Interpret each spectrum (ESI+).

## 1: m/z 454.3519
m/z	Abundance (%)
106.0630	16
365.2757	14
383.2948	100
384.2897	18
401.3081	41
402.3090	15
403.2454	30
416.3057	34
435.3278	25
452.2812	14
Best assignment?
Unknown. Retention 17.5 min.

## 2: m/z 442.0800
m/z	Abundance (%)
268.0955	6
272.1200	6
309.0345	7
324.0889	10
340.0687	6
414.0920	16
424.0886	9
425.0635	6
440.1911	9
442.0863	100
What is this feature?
No annotation. Retention 17.6 min.

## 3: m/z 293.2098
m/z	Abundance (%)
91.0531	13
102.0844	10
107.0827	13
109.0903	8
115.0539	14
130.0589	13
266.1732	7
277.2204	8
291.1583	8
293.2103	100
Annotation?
By mass alone: 91.0531 C7H7+. Retention 17.6 min.

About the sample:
Source: Bacteria (unidentified marine isolate)
Instrument: micrOTOF-Q II
Study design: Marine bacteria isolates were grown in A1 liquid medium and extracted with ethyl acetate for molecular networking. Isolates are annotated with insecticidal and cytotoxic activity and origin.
Sample metadata: medium: A1 liquid medium; extract: ethyl acetate; method: C18 reverse phase, ESI positive, micrOTOF-Q II; setting: cnidarian-associated; material: bacterial culture extract; insecticidal activity class: C
Dataset: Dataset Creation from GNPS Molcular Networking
Tags: Marine, Bacteria
